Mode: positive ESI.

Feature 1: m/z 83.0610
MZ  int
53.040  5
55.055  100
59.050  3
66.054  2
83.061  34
C4H7N2+; most likely C4H6N2 as [M+H]+. No structure assigned. Eluted at 906 s.

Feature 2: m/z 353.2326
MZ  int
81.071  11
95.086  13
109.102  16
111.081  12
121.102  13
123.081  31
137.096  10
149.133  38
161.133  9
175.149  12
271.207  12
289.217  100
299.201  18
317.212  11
C20H33O5+; most likely C20H32O5 as [M+H]+. No structure assigned. Estimated probability 0.90. Eluted at 907 s.
Peak formulas, by exact mass: 81.071: C6H9+; 95.086: C7H11+; 109.102: C8H13+; 111.081: C7H11O+; 121.102: C9H13+; 123.081: C8H11O+; 137.096: C9H13O+; 149.133: C11H17+; 161.133: C12H17+; 175.149: C13H19+; 271.207: C19H27O+; 289.217: C19H29O2+; 299.201: C20H27O2+; 317.212: C20H29O3+

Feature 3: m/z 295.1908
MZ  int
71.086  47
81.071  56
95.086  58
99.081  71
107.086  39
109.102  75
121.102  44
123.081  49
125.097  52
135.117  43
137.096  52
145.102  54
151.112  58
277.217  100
Tentative composition C17H27O4+. Estimated probability 0.73. Eluted at 907 s.
Peak formulas, by exact mass: 71.086: C5H11+; 81.071: C6H9+; 95.086: C7H11+; 99.081: C6H11O+; 107.086: C8H11+; 109.102: C8H13+; 121.102: C9H13+; 123.081: C8H11O+; 125.097: C8H13O+; 135.117: C10H15+; 137.096: C9H13O+; 145.102: C11H13+; 151.112: C10H15O+

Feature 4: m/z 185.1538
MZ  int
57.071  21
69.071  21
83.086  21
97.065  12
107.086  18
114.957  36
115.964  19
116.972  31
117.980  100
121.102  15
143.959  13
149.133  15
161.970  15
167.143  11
C11H21O2+; most likely C11H20O2 as [M+H]+. No structure assigned. Much of the strong signal is not assigned to this ion. Eluted at 910 s.

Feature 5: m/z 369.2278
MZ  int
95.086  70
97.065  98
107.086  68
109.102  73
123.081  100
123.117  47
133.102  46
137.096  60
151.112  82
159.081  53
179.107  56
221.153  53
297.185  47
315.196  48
Losses from the precursor: 3 H2O to 315.196. Fragments with one fitting formula: 133.102 C10H13+, 123.117 C9H15+, 109.102 C8H13+, 107.086 C8H11+, 97.065 C6H9O+, 95.086 C7H11+. Eluted at 910 s.

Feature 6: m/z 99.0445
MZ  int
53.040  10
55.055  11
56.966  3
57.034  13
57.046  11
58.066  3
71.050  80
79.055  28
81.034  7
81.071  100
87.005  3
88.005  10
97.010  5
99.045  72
Tentative composition C5H7O2+. May be an in-source fragment. Eluted at 911 s.

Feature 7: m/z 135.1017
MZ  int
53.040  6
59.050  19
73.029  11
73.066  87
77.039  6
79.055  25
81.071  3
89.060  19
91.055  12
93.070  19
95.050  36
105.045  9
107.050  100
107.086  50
Composition C6H15O3+; not identified further. Eluted at 912 s.

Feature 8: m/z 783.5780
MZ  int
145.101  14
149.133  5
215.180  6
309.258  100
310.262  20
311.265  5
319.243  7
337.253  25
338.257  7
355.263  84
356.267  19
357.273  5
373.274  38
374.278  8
Tentative composition C48H79O8+. This spectrum alone may not be enough to confirm it. Estimated probability 0.59. Eluted at 913 s.
Chance of each structure for C48H78O8 [M+H]+: 0.20 CC(CCC(=O)O)C1CCC2C3C(O)CC4CC(OC(=O)CCC(C)C5CCC6C7C(O)CC8CC(O)CCC8(C)C7CC(O)C56C)CCC4(C)C3CCC12C; 0.05 CC(CCC(=O)OC1CCC2(C)C(C1)CC(O)C1C2CC(O)C2(C)C(C(C)CCC(=O)O)CCC12)C1CCC2C3CCC4CC(O)CCC4(C)C3CC(O)C12C; 0.04 CC(CCC(=O)OC1CCC2(C)C(C1)CC(O)C1C2CC(O)C2(C)C(C(C)CCC(=O)O)CCC12)C1CCC2C3C(O)CC4CC(O)CCC4(C)C3CCC12C; 0.71 other
Peak formulas, by exact mass: 145.101: C11H13+; 149.133: C11H17+; 215.180: C16H23+; 309.258: C23H33+; 319.243: C24H31+; 337.253: C24H33O+; 355.263: C24H35O2+; 373.274: C24H37O3+

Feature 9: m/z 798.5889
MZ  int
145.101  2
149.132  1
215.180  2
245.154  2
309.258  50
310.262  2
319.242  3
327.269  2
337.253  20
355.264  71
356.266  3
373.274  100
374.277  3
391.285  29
[2M+NH4]+ of C24H38O4; probably 12-Ketolithocholic acid, CC(CCC(=O)O)C1CCC2C3CCC4CC(O)CCC4(C)C3CC(=O)C12C or a near isomer. Another ion of the same compound would help confirm this. Estimated probability 0.77. Eluted at 914 s.
Peak formulas, by exact mass: 309.258: C23H33+; 337.253: C24H33O+; 355.264: C24H35O2+; 373.274: C24H37O3+; 391.285: C24H39O4+

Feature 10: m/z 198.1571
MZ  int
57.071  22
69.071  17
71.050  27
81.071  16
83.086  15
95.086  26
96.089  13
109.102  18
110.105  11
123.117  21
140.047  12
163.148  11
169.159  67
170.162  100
Composition C12H21O2+; not identified further. The selected precursor is its M+1 isotope peak. Estimated probability 0.98. Eluted at 915 s.

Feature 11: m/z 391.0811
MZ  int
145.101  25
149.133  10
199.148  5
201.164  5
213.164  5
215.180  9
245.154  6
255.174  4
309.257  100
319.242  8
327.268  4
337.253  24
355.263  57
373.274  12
Fragments with one fitting formula: 149.133 C11H17+, 145.101 C11H13+. Eluted at 915 s.

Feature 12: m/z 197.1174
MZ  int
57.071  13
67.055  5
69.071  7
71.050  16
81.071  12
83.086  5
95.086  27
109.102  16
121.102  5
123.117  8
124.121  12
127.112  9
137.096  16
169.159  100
C11H17O3+; most likely C11H16O3 as [M+H]+. No structure assigned. Much of the strong signal is not assigned to this ion. Eluted at 916 s.

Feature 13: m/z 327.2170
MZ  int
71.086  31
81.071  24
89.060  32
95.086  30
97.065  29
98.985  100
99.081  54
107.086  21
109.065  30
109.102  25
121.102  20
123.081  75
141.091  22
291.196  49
Tentative composition C18H31O5+. Estimated probability 0.63. Eluted at 917 s.
Peak formulas, by exact mass: 71.086: C5H11+; 81.071: C6H9+; 95.086: C7H11+; 97.065: C6H9O+; 99.081: C6H11O+; 107.086: C8H11+; 109.065: C7H9O+; 109.102: C8H13+; 121.102: C9H13+; 123.081: C8H11O+; 141.091: C8H13O2+; 291.196: C18H27O3+

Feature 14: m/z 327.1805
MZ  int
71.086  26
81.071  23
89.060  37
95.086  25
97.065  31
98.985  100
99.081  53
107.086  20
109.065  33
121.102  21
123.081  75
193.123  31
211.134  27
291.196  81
Tentative composition C17H27O6+. Another ion of the same compound would help confirm this. Estimated probability 0.79. Eluted at 917 s.
Peak formulas, by exact mass: 71.086: C5H11+; 81.071: C6H9+; 89.060: C4H9O2+; 95.086: C7H11+; 97.065: C6H9O+; 99.081: C6H11O+; 107.086: C8H11+; 109.065: C7H9O+; 121.102: C9H13+; 123.081: C8H11O+; 193.123: C12H17O2+; 211.134: C12H19O3+

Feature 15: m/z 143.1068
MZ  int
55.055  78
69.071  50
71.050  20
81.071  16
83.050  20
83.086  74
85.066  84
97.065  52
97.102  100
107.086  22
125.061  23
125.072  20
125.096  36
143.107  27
C8H15O2+; most likely C8H14O2 as [M+H]+. No structure assigned. Estimated probability 0.83. Eluted at 918 s.
Peak formulas, by exact mass: 55.055: C4H7+; 69.071: C5H9+; 71.050: C4H7O+; 81.071: C6H9+; 83.050: C5H7O+; 83.086: C6H11+; 85.066: C5H9O+; 97.065: C6H9O+; 97.102: C7H13+; 107.086: C8H11+; 125.096: C8H13O+; 143.107: C8H15O2+ precursor

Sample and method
Organism or sample type: Mus musculus
Mass spectrometer: Q-Exactive
Study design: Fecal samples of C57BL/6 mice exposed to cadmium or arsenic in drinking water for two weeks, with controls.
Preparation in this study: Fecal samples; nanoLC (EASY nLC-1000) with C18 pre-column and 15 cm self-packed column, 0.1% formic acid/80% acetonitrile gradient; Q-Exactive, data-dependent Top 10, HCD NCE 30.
Strain: C57BL/6
Time: 2 weeks exposure
Medium: drinking water
Material: feces
Method: nanoLC Q-Exactive positive DDA
Data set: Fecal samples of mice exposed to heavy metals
